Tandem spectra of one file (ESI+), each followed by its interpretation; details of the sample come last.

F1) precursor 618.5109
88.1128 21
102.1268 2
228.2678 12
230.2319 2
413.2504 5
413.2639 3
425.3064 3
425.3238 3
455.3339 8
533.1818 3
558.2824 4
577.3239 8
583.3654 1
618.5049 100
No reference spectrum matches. No formula scored well. By mass alone: 102.1268 C6H16N+, 88.1128 C5H14N+. Retention time: 13.5 min.

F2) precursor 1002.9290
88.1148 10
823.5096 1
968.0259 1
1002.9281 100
Ion formula probably C64H122NO6+. The selected precursor is its M+2 isotope peak. Retention time: 11.1 min.

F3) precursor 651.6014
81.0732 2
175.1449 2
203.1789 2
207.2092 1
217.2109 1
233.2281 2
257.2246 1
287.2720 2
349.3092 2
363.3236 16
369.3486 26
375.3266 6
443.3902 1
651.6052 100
Ion formula probably C45H79O2+. A better scan would help confirm this. Retention time: 11.0 min.

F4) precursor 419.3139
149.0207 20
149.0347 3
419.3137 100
Ion formula probably C26H43O4+. A better scan would help confirm this. Retention time: 11.2 min.

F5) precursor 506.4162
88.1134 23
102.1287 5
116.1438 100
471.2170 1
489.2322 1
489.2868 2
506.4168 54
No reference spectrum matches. Ranked ion formulas (unconfirmed): C31H56NO4+ (score 0.24, explains 59%). By mass alone: 116.1438 C7H18N+, 102.1287 C6H16N+. Retention time: 12.5 min.

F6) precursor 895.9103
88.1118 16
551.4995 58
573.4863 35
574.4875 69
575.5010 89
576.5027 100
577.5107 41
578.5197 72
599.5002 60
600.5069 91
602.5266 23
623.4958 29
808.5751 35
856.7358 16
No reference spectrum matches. No formula scored well. By mass alone: 88.1118 C5H14N+. Retention time: 10.3 min.

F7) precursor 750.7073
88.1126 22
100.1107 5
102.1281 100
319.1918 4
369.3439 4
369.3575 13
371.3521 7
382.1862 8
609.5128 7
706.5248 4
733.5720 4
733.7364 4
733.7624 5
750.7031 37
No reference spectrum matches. No formula scored well. By mass alone: 102.1281 C6H16N+, 88.1126 C5H14N+. Retention time: 10.8 min.

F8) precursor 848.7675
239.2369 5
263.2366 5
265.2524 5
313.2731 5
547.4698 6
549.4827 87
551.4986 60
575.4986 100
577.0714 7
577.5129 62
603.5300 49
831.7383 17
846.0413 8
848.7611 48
Ion formula C53H102NO6+; adduct and structure open. A better scan would help confirm this. Retention time: 10.4 min.

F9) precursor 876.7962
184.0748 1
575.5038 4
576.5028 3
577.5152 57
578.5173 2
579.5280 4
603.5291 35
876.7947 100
Ion formula probably C55H104NO6+. The selected precursor is its M+2 isotope peak. Retention time: 13.0 min.

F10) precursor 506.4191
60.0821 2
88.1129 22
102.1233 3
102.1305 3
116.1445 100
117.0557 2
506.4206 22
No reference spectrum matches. Ranked ion formulas (unconfirmed): C31H56NO4+ (score 0.74, explains 77%). Assuming C31H56NO4+: peaks explained: 116.1445 C7H18N+, 88.1129 C5H14N+. Retention time: 11.2 min.

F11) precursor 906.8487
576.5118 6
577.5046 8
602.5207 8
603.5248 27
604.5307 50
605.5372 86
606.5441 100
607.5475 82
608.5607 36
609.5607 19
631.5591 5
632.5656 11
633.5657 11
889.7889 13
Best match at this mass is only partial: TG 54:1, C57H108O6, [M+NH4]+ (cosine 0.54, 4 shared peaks). No formula scored well. Retention time: 10.7 min.

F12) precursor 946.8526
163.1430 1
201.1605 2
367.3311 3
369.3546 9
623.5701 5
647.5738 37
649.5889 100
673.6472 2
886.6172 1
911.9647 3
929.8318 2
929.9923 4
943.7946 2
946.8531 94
Ion formula probably C63H112NO4+. Estimated probability 0.64. Retention time: 11.7 min.
Annotated peaks: 369.3546 C27H45+ | 647.5738 C45H75O2+ | 649.5889 C45H77O2+ | 946.8531 precursor
Structure candidates for C63H108O4 [M+NH4]+, most likely first: CCCCCC=CCC=CCCCCCCCC(=O)OC(CC=CCCCCCCCC(=O)OC1CCC2(C)C(=CCC3C2CCC2(C)C(C(C)CCCC(C)C)CCC32)C1)CCCCCC (in silico), p=0.20 | none of these, p=0.80

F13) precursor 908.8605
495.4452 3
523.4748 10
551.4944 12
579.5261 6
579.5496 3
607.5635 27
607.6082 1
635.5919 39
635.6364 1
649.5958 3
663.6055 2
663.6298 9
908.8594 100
Ion formula C57H114NO6+; adduct and structure open. Estimated probability 1.00. Retention time: 11.3 min.
Annotated peaks: 523.4748 C33H63O4+ | 607.5635 C39H75O4+ | 663.6298 C43H83O4+ | 908.8594 precursor

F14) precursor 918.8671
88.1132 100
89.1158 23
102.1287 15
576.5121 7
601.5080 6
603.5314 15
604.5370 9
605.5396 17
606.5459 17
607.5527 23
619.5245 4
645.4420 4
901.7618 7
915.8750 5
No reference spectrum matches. No formula scored well. By mass alone: 102.1287 C6H16N+, 88.1132 C5H14N+. Retention time: 10.2 min.

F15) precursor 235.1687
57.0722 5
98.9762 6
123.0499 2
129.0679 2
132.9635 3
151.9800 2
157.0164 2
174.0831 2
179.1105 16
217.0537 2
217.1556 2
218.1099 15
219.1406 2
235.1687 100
Ion formula probably C15H23O2+. This spectrum alone may not be enough to confirm it. Retention time: 11.7 min.

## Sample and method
Run type: pooled QC
Method: reversed phase LC-QTOF
Title: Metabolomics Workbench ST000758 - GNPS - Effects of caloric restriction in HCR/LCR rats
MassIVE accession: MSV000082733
